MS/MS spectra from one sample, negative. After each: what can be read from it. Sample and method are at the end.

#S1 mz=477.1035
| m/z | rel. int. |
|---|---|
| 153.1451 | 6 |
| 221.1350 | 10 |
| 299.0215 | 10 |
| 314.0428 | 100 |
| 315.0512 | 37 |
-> [M-H]- of C22H22O12; probably Rhamnetin 3-galactoside, COc1cc(O)c2c(=O)c(OC3OC(CO)C(O)C(O)C3O)c(-c3ccc(O)c(O)c3)oc2c1 or a near isomer. Class: Flavonoids.
Possible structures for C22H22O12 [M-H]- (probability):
- Rhamnetin 3-galactoside, COc1cc(O)c2c(=O)c(OC3OC(CO)C(O)C(O)C3O)c(-c3ccc(O)c(O)c3)oc2c1: 0.14
- Isorhamnetin-3-O-glucoside, COc1cc(-c2oc3cc(O)cc(O)c3c(=O)c2OC2OC(CO)C(O)C(O)C2O)ccc1O: 0.08
- other: 0.78
Annotated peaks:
- 315.0512: C16H11O7-
- 314.0428: C16H10O7-•

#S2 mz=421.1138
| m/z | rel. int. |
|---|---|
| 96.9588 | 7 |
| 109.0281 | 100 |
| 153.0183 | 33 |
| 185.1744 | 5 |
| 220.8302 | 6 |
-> Ion formula C20H21O10-; adduct and structure open.

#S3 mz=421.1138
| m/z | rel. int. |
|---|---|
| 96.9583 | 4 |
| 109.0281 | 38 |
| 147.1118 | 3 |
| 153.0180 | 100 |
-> Ion C20H21O10-, likely [M-H]- of C20H22O10; structure open.

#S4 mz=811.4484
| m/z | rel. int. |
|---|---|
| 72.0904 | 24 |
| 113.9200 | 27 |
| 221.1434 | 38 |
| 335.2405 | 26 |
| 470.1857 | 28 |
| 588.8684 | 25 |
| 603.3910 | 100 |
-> Tentatively 3-Ara-28-Glu Hederagenin, CC1(C)CCC2(C(=O)OC3OC(CO)C(O)C(O)C3O)CCC3(C)C(=CCC4C5(C)CCC(OC6OCC(O)C(O)C6O)C(C)(CO)C5CCC43C)C2C1 or a related isomer (C41H66O13, [M+HCOO]-). Much of the strong signal is not assigned to this ion.

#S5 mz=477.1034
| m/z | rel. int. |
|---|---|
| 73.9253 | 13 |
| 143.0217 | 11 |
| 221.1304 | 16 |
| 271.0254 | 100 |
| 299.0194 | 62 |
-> [M-H]- of C22H22O12; probably Isorhamnetin-3-O-glucoside, COc1cc(-c2oc3cc(O)cc(O)c3c(=O)c2OC2OC(CO)C(O)C(O)C2O)ccc1O or a near isomer.
Possible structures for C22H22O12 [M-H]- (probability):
- Isorhamnetin-3-O-glucoside, COc1cc(-c2oc3cc(O)cc(O)c3c(=O)c2OC2OC(CO)C(O)C(O)C2O)ccc1O: 0.15
- 6-Methoxykaempferol 3-O-glucoside, COc1c(O)cc2oc(-c3ccc(O)cc3)c(OC3OC(CO)C(O)C(O)C3O)c(=O)c2c1O: 0.09
- Tamarixin, COc1ccc(-c2oc3cc(O)cc(O)c3c(=O)c2OC2OC(CO)C(O)C(O)C2O)cc1O: 0.04
- COc1c(O)cc(O)c2c(=O)c(OC3OC(CO)C(O)C(O)C3O)c(-c3ccc(O)cc3)oc12: 0.03
- other: 0.69

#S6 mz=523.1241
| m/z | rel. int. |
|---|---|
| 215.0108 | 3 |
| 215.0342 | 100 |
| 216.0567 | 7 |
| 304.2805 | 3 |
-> Ion formula probably C27H23O11-.
Possible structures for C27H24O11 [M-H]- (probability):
- O=C(C=Cc1ccc(O)cc1)OCC1OC(Oc2cccc3cc4c(c(O)c23)C(=O)OC4)C(O)C(O)C1O: 0.15
- other: 0.85
Annotated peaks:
- 215.0342: C12H7O4-

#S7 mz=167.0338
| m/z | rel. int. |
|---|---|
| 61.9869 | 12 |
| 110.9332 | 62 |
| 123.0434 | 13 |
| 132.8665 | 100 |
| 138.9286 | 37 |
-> Reads as inorganic or metal-containing ion.

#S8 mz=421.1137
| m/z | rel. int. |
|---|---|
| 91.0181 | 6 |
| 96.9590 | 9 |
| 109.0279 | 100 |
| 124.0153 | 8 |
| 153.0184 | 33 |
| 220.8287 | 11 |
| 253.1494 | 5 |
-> Ion formula C20H21O10-; adduct and structure open. Much of the strong signal is not assigned to this ion.

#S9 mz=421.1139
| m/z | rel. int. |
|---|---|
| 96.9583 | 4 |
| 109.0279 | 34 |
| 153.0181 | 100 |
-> Ion C20H21O10-, likely [M-H]- of C20H22O10; structure open.

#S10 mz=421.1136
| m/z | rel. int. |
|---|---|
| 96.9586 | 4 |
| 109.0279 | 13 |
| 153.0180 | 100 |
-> Ion C20H21O10-, likely [M-H]- of C20H22O10; structure open.

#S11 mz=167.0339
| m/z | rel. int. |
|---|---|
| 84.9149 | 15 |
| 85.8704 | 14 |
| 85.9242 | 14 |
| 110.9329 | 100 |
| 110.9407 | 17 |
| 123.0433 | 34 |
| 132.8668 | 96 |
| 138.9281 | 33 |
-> Reads as inorganic or metal-containing ion.

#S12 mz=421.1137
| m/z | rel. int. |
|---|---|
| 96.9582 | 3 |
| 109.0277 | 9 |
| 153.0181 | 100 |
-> Ion C20H21O10-, likely [M-H]- of C20H22O10; structure open.

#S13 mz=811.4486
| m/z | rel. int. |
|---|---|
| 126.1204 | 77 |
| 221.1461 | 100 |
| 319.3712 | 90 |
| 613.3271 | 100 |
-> Ion formula probably C42H67O15-. A better scan would help confirm this. Much of the strong signal is not assigned to this ion.

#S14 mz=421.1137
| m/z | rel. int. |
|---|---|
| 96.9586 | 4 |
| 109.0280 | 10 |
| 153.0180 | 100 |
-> Ion C20H21O10-, likely [M-H]- of C20H22O10; structure open.

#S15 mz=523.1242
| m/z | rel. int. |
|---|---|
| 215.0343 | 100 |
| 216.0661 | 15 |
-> Ion formula probably C27H23O11-. A better scan would help confirm this.
Possible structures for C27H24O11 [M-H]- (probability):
- O=C(C=Cc1ccc(O)cc1)OCC1OC(Oc2cccc3cc4c(c(O)c23)C(=O)OC4)C(O)C(O)C1O: 0.11
- other: 0.89
Annotated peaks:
- 215.0343: C12H7O4-
